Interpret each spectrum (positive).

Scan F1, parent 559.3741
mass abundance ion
81.071 29 C6H9+
93.071 29 C7H9+
95.050 27 C6H7O+
95.086 24 C7H11+
105.070 27 C8H9+
117.091 123 C6H13O2+
118.095 31
135.081 24 C9H11O+
149.096 24 C10H13O+
168.139 33 C10H18NO+
175.133 32 C9H19O3+
176.137 27
177.091 29 C11H13O2+
184.073 40 C9H12O4+•
441.312 24 C27H41N2O3+
523.353 36 C32H47N2O4+ (2 H2O lost)
541.363 196
559.374 1000 C32H51N2O6+ (precursor)
Result: Ion formula probably C32H51N2O6+. Retention 8.4 min.

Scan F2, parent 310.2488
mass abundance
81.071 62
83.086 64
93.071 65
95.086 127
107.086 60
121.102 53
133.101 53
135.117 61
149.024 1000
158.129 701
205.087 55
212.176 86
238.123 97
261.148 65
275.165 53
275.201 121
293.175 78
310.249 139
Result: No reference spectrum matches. No confident formula. Fragments with one fitting formula: 158.129 C7H16N3O+, 135.117 C10H15+, 107.086 C8H11+, 95.086 C7H11+, 93.071 C7H9+, 83.086 C6H11+. Retention 9.6 min.

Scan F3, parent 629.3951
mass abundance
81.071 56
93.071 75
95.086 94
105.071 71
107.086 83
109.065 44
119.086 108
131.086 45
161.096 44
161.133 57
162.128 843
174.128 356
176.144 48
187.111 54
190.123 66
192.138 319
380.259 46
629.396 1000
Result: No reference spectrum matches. Formula candidates: C39H53N2O5+, score 0.45. Fragments with one fitting formula: 174.128 C12H16N+, 162.128 C11H16N+, 161.133 C12H17+, 161.096 C11H13O+, 131.086 C10H11+, 119.086 C9H11+, 109.065 C7H9O+, 107.086 C8H11+, 105.071 C8H9+, 95.086 C7H11+, 93.071 C7H9+, 81.071 C6H9+. Retention 8.3 min.

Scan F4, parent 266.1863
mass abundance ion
81.071 134 C6H9+
109.065 43 C7H9O+
109.102 42 C8H13+
116.082 1000 C4H10N3O+
123.117 344 C9H15+
151.112 369 C10H15O+
266.187 76 C14H24N3O2+ (precursor)
Result: Ion formula probably C14H24N3O2+. Retention 7.5 min.

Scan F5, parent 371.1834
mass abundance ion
95.086 56 C7H11+
107.086 56 C8H11+
109.065 48 C7H9O+
109.102 49 C8H13+
119.086 52 C9H11+
121.101 51
133.101 62
145.102 78
147.080 53 C10H11O+
147.117 47 C11H15+
149.096 48 C10H13O+
157.101 67 C12H13+
159.117 67 C12H15+
177.090 45
311.165 64 C20H23O3+ (H5NaO2 lost)
327.193 109
353.174 95
371.183 1000 C20H28NaO5+ (precursor)
Result: Ion formula probably C20H28NaO5+. Retention 8.7 min.

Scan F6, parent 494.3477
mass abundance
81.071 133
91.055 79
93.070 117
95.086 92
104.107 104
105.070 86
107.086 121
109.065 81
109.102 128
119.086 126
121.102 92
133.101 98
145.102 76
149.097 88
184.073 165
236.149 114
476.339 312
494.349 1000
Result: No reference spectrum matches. No confident formula. Mass differences fit H2O to 476.339. Fragments with one fitting formula: 149.097 C10H13O+, 119.086 C9H11+, 109.102 C8H13+, 109.065 C7H9O+, 107.086 C8H11+, 105.070 C8H9+, 104.107 C5H14NO+, 95.086 C7H11+, 93.070 C7H9+, 91.055 C7H7+, 81.071 C6H9+. Commonly read as 104.107 (choline), 91.055 (benzyl or tropylium), though other structures fit. Retention 9.7 min.

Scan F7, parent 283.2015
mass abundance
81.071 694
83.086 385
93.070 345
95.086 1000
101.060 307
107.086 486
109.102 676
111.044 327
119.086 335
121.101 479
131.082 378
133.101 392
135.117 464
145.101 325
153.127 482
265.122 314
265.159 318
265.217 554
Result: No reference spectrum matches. Formula candidates: C15H27N2O3+, score 0.47. Fragments with one fitting formula: 135.117 C10H15+, 119.086 C9H11+, 111.044 C6H7O2+, 109.102 C8H13+, 107.086 C8H11+, 101.060 C5H9O2+, 95.086 C7H11+, 93.070 C7H9+, 83.086 C6H11+, 81.071 C6H9+. Retention 10.0 min.

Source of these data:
Source given for the study: environmental samples
Instrument: Q Exactive
Preparation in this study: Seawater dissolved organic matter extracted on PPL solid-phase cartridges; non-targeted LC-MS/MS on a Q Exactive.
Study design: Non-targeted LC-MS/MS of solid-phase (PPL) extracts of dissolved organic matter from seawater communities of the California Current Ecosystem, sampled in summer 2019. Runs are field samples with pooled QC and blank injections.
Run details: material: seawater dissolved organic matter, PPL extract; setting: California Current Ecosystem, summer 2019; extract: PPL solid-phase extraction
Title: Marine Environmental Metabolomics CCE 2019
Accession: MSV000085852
